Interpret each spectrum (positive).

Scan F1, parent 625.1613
625.1593 0.80 C22H34NaO19+ precursor
493.1146 0.03
437.1275 0.17 C15H26NaO13+
419.1165 1.00 C15H24NaO12+
305.0848 0.07 C10H18NaO9+
287.0740 0.65 C10H16NaO8+
232.1549 0.02
220.1546 0.02
202.1439 0.04
155.0316 0.13 C5H8NaO4+
Call: Likely formula C22H34O19 ([M+Na]+, ion C22H34NaO19+). Class: Organooxygen compounds. Observed at 0.7 min.
Possible structures for C22H34O19 [M+Na]+ (probability): Ribocitrin, O=C(O)CCC(CC(=O)O)(OC1OC(CO)C(OC2OC(CO)C(O)C2OC2OC(CO)C(O)C2O)C1O)C(=O)O 0.46 | O=C(O)CCC(CC(=O)O)(OC1OC(CO)C(OC2OC(CO)C(O)C2O)C1OC1OC(CO)C(O)C1O)C(=O)O 0.18 | none of these 0.36

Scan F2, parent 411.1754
411.1779 0.15 C19H27N2O8+ precursor
393.1660 0.34 C19H25N2O7+
375.1560 0.91 C19H23N2O6+
357.1455 1.00 C19H21N2O5+
327.1391 0.27
279.1342 0.17 C14H19N2O4+
268.1182 0.12 C13H18NO5+
251.1029 0.30 C12H15N2O4+
250.1079 0.98 C13H16NO4+
232.0974 0.12 C13H14NO3+
214.0869 0.25 C13H12NO2+
187.0757 0.13 C12H11O2+
150.0917 0.12 C9H12NO+
136.0760 0.22 C8H10NO+
116.0711 0.31 C5H10NO2+
114.0555 0.21 C5H8NO2+
108.0451 0.12 C6H6NO+
96.0451 0.15 C5H6NO+
Call: Ion formula probably C19H27N2O8+. Observed at 1.3 min.
Possible structures for C19H26N2O8 [M+H]+ (probability): O=C(O)C1CCCN1C(=O)C(Cc1ccc(O)cc1)NCC1(O)OCC(O)C1O (in silico) 0.15 | none of these 0.85

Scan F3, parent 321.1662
285.1449 0.08 C13H21N2O5+
267.1343 1.00 C13H19N2O4+
239.1391 0.03
221.1288 0.58 C12H17N2O2+
199.1081 0.04
189.1237 0.07 C8H17N2O3+
154.0500 0.04
153.0662 0.07 C7H9N2O2+
144.0658 0.04
143.1181 0.08 C7H15N2O+
136.0396 0.04
132.1022 0.06 C6H14NO2+
126.0554 0.03
110.0606 0.04
108.0449 0.18 C6H6NO+
86.0971 0.07 C5H12N+
85.0403 0.07 C3H5N2O+
81.0342 0.04
Call: Ion formula probably C13H25N2O7+. Observed at 1.2 min.

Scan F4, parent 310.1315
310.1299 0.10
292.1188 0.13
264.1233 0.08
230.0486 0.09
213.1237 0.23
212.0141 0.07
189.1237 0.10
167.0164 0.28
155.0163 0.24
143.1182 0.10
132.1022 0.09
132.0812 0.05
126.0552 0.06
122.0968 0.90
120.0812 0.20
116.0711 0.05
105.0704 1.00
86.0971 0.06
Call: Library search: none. Tentative formulas, best first: C12H24NO6S+, score 0.18. Small ions: 143.1182 C7H15N2O+, 132.1022 C6H14NO2+, 132.0812 C9H10N+, 126.0552 C6H8NO2+, 122.0968 C8H12N+, 120.0812 C8H10N+, 116.0711 C5H10NO2+, 105.0704 C8H9+, 86.0971 C5H12N+. Observed at 0.8 min.

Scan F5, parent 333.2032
333.2014 1.00 C15H29N2O6+ precursor
316.1668 0.09
315.1922 0.51 C15H27N2O5+
297.1810 0.70 C15H25N2O4+
285.1809 0.12 C14H25N2O4+
267.1709 0.23 C14H23N2O3+
267.1349 0.07 C13H19N2O4+
255.1706 0.24 C13H23N2O3+
237.1600 0.87 C13H21N2O2+
207.1494 0.22 C12H19N2O+
202.0826 0.12
167.0818 0.19 C8H11N2O2+
159.0919 0.07 C10H11N2+
147.1130 0.08 C6H15N2O2+
129.1026 0.36 C6H13N2O+
101.1079 0.07 C5H13N2+
86.0972 0.17 C5H12N+
84.0815 0.97 C5H10N+
Call: Ion formula probably C15H29N2O6+. Observed at 0.9 min.

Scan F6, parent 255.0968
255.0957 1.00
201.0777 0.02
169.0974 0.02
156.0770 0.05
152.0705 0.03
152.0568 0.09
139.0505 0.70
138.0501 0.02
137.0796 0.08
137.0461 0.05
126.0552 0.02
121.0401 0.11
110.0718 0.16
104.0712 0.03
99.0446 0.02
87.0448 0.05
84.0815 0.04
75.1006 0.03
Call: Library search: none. Tentative formulas, best first: C11H15N2O5+, score 0.41. Small ions: 139.0505 C6H7N2O2+, 137.0461 C5H5N4O+, 87.0448 C4H7O2+, 84.0815 C5H10N+. Observed at 0.4 min.

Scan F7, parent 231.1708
231.1707 0.28 C11H23N2O3+ precursor
185.1651 0.15 C10H21N2O+
132.1022 0.36 C6H14NO2+
86.0971 1.00 C5H12N+
Call: Likely formula C11H22N2O3 ([M+H]+, ion C11H23N2O3+). Class: Carboxylic acids and derivatives. Observed at 1.4 min.
Possible structures for C11H22N2O3 [M+H]+ (probability): Valylleucine, CC(C)CC(NC(=O)C(N)C(C)C)C(=O)O 0.25 | ValylIsoleucine, CCC(C)C(NC(=O)C(N)C(C)C)C(=O)O 0.11 | Leucylvaline, CC(C)CC(N)C(=O)NC(C(=O)O)C(C)C 0.04 | none of these 0.60

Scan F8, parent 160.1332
160.1334 1.00 C8H18NO2+ precursor
142.1228 0.08 C8H16NO+
142.0865 0.39
130.1230 0.10 C7H16NO+
124.0760 0.05
114.1282 0.37 C7H16N+
114.0919 0.02 C6H12NO+
112.0761 0.01
104.0711 0.22 C4H10NO2+
101.0603 0.03 C5H9O2+
100.1126 0.03 C6H14N+
100.0763 0.02 C5H10NO+
98.0606 0.20 C5H8NO+
96.0814 0.01
90.0556 0.22 C3H8NO2+
88.1127 0.03 C5H14N+
87.0447 0.04 C4H7O2+
86.0607 0.07 C4H8NO+
Call: Ion formula C8H18NO2+; adduct and structure open. Observed at 0.5 min.

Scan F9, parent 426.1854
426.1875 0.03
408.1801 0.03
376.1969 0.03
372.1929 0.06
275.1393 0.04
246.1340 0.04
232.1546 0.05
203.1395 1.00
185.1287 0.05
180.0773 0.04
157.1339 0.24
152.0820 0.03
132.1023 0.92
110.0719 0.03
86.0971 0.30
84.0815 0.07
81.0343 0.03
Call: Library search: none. Formula: undetermined. Small ions: 157.1339 C8H17N2O+, 132.1023 C6H14NO2+, 86.0971 C5H12N+, 84.0815 C5H10N+. Observed at 0.8 min.

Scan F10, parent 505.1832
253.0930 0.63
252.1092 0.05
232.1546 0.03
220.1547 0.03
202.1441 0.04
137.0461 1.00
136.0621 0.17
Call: The ion at 253.0930 would be the monomer if this is a proton-bound dimer. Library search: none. Formula: undetermined. Small ions: 137.0461 C5H5N4O+, 136.0621 C5H6N5+. Observed at 0.5 min.

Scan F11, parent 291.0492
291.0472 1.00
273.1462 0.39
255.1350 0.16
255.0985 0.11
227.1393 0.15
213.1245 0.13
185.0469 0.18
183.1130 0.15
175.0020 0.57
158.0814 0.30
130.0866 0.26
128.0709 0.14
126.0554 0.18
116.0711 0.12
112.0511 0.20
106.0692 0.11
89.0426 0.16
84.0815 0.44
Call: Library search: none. Formula: undetermined. Small ions: 130.0866 C6H12NO2+, 128.0709 C6H10NO2+, 126.0554 C6H8NO2+, 116.0711 C5H10NO2+, 84.0815 C5H10N+. Observed at 0.3 min.

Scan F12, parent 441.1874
441.1833 0.10 C20H29N2O9+ precursor
423.1761 0.21 C20H27N2O8+
405.1663 1.00 C20H25N2O7+
387.1573 0.07 C20H23N2O6+
357.1449 0.89 C19H21N2O5+
280.1181 0.36 C14H18NO5+
279.1344 0.24 C14H19N2O4+
262.1073 0.12 C14H16NO4+
214.0865 0.13 C13H12NO2+
187.0757 0.08 C12H11O2+
147.0450 0.06 C9H7O2+
138.0547 0.06 C7H8NO2+
136.0759 0.18 C8H10NO+
116.0710 0.30 C5H10NO2+
114.0554 0.14 C5H8NO2+
107.0496 0.06 C7H7O+
96.0453 0.06 C5H6NO+
84.0815 0.06 C5H10N+
Call: Likely formula C20H28N2O9 ([M+H]+, ion C20H29N2O9+). Observed at 1.5 min.
Possible structures for C20H28N2O9 [M+H]+ (probability): O=C(CNC(Cc1ccc(O)cc1)C(=O)N1CCCC1C(=O)O)C(O)C(O)C(O)CO (in silico) 0.09 | O=C(O)C1CCCN1C(=O)C(Cc1ccc(O)cc1)NCC1(O)OC(CO)C(O)C1O (in silico) 0.05 | none of these 0.86

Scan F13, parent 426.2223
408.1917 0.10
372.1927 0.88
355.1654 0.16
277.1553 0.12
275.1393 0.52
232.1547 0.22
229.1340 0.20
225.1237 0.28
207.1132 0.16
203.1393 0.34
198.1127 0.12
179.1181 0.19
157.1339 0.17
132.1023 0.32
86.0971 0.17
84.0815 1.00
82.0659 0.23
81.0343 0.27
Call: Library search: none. Formula: undetermined. Small ions: 157.1339 C8H17N2O+, 132.1023 C6H14NO2+, 86.0971 C5H12N+, 84.0815 C5H10N+, 82.0659 C5H8N+, 81.0343 C5H5O+. Observed at 0.6 min.

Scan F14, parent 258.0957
258.0947 0.72 C9H17NNaO6+ precursor
240.0849 0.08 C9H15NNaO5+
226.0686 0.08 C8H13NNaO5+
222.1076 0.07
222.0741 0.34
168.0634 0.91 C6H11NNaO3+
147.1130 0.12
143.0317 1.00 C4H8NaO4+
138.0893 0.05 C6H13NNaO+
130.0866 0.10 C6H12NO2+
129.1026 0.04
126.0529 0.36 C4H9NNaO2+
116.0711 0.07 C5H10NO2+
113.0214 0.22 C3H6NaO3+
112.0510 0.14
109.0265 0.07 C4H6NaO2+
95.0110 0.06 C3H4NaO2+
84.0815 0.11 C5H10N+
Call: Ion formula probably C9H17NNaO6+. Observed at 0.3 min.

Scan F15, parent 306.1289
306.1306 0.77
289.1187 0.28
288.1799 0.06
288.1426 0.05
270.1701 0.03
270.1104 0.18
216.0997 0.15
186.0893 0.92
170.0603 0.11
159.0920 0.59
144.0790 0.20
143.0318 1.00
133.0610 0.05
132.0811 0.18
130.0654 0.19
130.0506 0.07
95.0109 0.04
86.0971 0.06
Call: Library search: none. Formula: undetermined. Small ions: 159.0920 C10H11N2+, 132.0811 C9H10N+, 130.0654 C9H8N+, 130.0506 C5H8NO3+, 86.0971 C5H12N+. Observed at 1.3 min.

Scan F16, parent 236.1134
236.1126 0.11 C9H18NO6+ precursor
218.1381 1.00
218.1033 0.64 C9H16NO5+
200.1280 0.13
200.0917 0.21 C9H14NO4+
182.0812 0.18 C9H12NO3+
164.0705 0.06 C9H10NO2+
132.0656 0.02
128.0707 0.02
114.0552 0.03
104.0710 0.02
98.0604 0.09 C5H8NO+
97.0288 0.10 C5H5O2+
87.0446 0.09 C4H7O2+
86.0969 0.16 C5H12N+
86.0606 0.10 C4H8NO+
81.0341 0.02
Call: Likely formula C9H17NO6 ([M+H]+, ion C9H18NO6+). Class: Carboxylic acids and derivatives. Observed at 0.3 min.

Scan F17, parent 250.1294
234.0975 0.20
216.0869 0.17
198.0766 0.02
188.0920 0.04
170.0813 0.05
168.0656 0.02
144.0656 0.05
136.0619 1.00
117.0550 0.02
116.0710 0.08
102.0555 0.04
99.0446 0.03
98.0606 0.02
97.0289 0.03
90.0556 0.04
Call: Ion formula C10H20NO6+; adduct and structure open. A better scan would help confirm this. Some main peaks are unassigned, so the spectrum may be mixed. Observed at 0.3 min.

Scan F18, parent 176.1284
176.1283 1.00 C8H18NO3+ precursor
159.0766 0.02
158.1177 0.20 C8H16NO2+
140.1071 0.58 C8H14NO+
130.1062 0.03
130.0865 0.06 C6H12NO2+
119.0900 0.02
116.1074 0.04 C6H14NO+
116.0710 0.02 C5H10NO2+
112.1125 0.20 C7H14N+
101.0602 0.35 C5H9O2+
98.0606 0.03 C5H8NO+
87.0447 0.05 C4H7O2+
86.0607 0.03 C4H8NO+
84.0814 0.03 C5H10N+
83.0498 0.05 C5H7O+
82.0658 0.03 C5H8N+
76.0764 0.11 C3H10NO+
Call: [M+H]+ of C8H17NO3; best candidate, uncertain: 5-(2-hydroxypropylamino)pentanoic acid, CC(O)CNCCCCC(=O)O. Observed at 0.4 min.
Possible structures for C8H17NO3 [M+H]+ (probability): 5-(2-hydroxypropylamino)pentanoic acid, CC(O)CNCCCCC(=O)O 0.61 | none of these 0.39

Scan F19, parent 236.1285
236.1290 0.88 C13H18NO3+ precursor
218.1634 0.05
218.1390 1.00
218.1060 0.10
200.1287 0.13
200.1101 0.04
200.0918 0.03
182.0815 0.03
176.1071 0.05 C11H14NO+
160.1336 0.07
152.1071 0.04
146.0970 0.03
134.0968 0.09 C9H12N+
116.1075 0.04
116.0710 0.03
105.0705 0.92 C8H9+
97.0292 0.03
86.0971 0.22 C5H12N+
Call: Ion formula probably C13H18NO3+. Observed at 1.2 min.
Possible structures for C13H17NO3 [M+H]+ (probability): 4-hydroxy-1-(2-phenylethyl)pyrrolidine-2-carboxylic acid, O=C(O)C1CC(O)CN1CCc1ccccc1 0.26 | 4-oxo-3-(2-phenylethylamino)pentanoic acid, CC(=O)C(CC(=O)O)NCCc1ccccc1 0.03 | none of these 0.71

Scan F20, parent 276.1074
259.1448 0.07
258.1714 0.05
219.1341 0.04
186.0902 0.03
186.0766 0.11 C8H12NO4+
168.0658 0.17 C8H10NO3+
145.0610 0.08
144.0658 0.21 C6H10NO3+
138.0553 1.00 C7H8NO2+
132.1022 0.17 C6H14NO2+
126.0554 0.17 C6H8NO2+
117.0663 0.10
99.0559 0.08
98.0607 0.06 C5H8NO+
96.0450 0.06 C5H6NO+
88.1128 0.06 C5H14N+
86.0971 0.19 C5H12N+
84.0452 0.04
Call: [M+H-H2O]+ of C11H19NO8, probably N-Acetylmuramic Acid, CC(=O)NC1C(O)OC(CO)C(O)C1OC(C)C(=O)O. Class: Organooxygen compounds. Observed at 0.9 min.
Possible structures (probability): N-Acetylmuramic Acid, CC(=O)NC1C(O)OC(CO)C(O)C1OC(C)C(=O)O as [M+H-H2O]+ 0.74 | CC(O)=NC1C2OCC(O2)C(O)C1OC(C)C(=O)O as [M+H]+ 0.13 | none of these 0.13

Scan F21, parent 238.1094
238.1082 0.25 C12H16NO4+ precursor
220.1003 0.40
202.1440 0.08
202.0900 0.45
192.1023 1.00 C11H14NO2+
178.0869 0.04 C10H12NO2+
174.0553 0.09 C10H8NO2+
146.0967 0.46 C10H12N+
146.0815 0.19 C6H12NO3+
138.0913 0.05 C8H12NO+
132.0811 0.09 C9H10N+
128.0710 0.09 C6H10NO2+
121.0847 0.12
120.0812 0.15 C8H10N+
119.0734 0.04
106.0691 0.04
105.0703 0.04 C8H9+
89.0426 0.48
Call: Likely formula C12H15NO4 ([M+H]+, ion C12H16NO4+). Observed at 1.0 min.

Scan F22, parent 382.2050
382.2032 0.25
364.1971 0.88 C16H30NO8+
346.1866 0.10 C16H28NO7+
232.1547 0.50 C11H22NO4+
221.1285 0.07
220.1542 0.09 C10H22NO4+
220.1188 0.11 C9H18NO5+
214.1441 0.16 C11H20NO3+
202.1441 1.00 C10H20NO3+
201.0874 0.08
182.0812 0.07 C9H12NO3+
173.0923 0.13
146.0815 0.08 C6H12NO3+
138.0553 0.08 C7H8NO2+
136.0760 0.11 C8H10NO+
102.0557 0.07 C4H8NO2+
85.0292 0.10 C4H5O2+
84.0815 0.07 C5H10N+
Call: Likely formula C16H31NO9 ([M+H]+, ion C16H32NO9+). Class: Organooxygen compounds. Observed at 1.5 min.

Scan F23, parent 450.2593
450.2567 1.00 C18H36N5O8+ precursor
432.2472 0.05 C18H34N5O7+
414.2354 0.09 C18H32N5O6+
396.2325 0.10
355.1868 0.11 C17H27N2O6+
342.2143 0.05
337.1720 0.10 C12H25N4O7+
330.2142 0.10 C14H28N5O4+
288.2036 0.15 C12H26N5O3+
269.0887 0.06
227.1394 0.16 C11H19N2O3+
221.1286 0.06 C12H17N2O2+
181.1338 0.07 C10H17N2O+
175.1194 0.05 C6H15N4O2+
116.0712 0.07 C5H10NO2+
112.0874 0.08 C5H10N3+
88.1128 0.04 C5H14N+
84.0814 0.05 C5H10N+
Call: Ion formula probably C18H36N5O8+. Observed at 0.5 min.

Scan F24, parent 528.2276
528.2266 0.16 C21H38NO14+ precursor
510.2187 0.57 C21H36NO13+
334.1862 0.06 C15H28NO7+
243.1344 0.03
242.1501 0.06
220.1546 0.22 C10H22NO4+
202.1441 1.00 C10H20NO3+
184.1339 0.06 C10H18NO2+
173.0450 0.03
166.1234 0.04
157.0498 0.05 C7H9O4+
146.0813 0.08 C6H12NO3+
141.0186 0.15 C6H5O4+
122.0973 0.04
115.0395 0.05 C5H7O3+
105.0705 0.05 C8H9+
97.0291 0.16 C5H5O2+
85.0292 0.11 C4H5O2+
Call: Likely formula C21H37NO14 ([M+H]+, ion C21H38NO14+). Observed at 0.9 min.

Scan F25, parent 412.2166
412.2192 0.10 C17H34NO10+ precursor
394.2076 0.57 C17H32NO9+
376.1974 0.09 C17H30NO8+
232.1545 0.94 C11H22NO4+
214.1440 0.19 C11H20NO3+
189.1236 0.92
176.0919 0.06 C7H14NO4+
171.1129 0.11
166.1228 0.05 C10H16NO+
143.1181 1.00
132.1022 0.61 C6H14NO2+
127.0393 0.05 C6H7O3+
100.1126 0.03
97.0290 0.04 C5H5O2+
88.1127 0.07 C5H14N+
86.0971 0.44 C5H12N+
85.0291 0.11 C4H5O2+
75.0560 0.04
Call: Ion formula probably C17H34NO10+. Observed at 0.8 min.

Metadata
Organism or sample type: Mus musculus
MS platform: Q Exactive
Preparation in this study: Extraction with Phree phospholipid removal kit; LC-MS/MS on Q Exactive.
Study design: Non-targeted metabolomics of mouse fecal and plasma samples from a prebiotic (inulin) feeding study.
Material: feces
Treatment: inulin prebiotic
Extract: Phree phospholipid removal kit
Dataset: Plasma and Fecal Samples
Keywords: metabolomics, plasma
Repository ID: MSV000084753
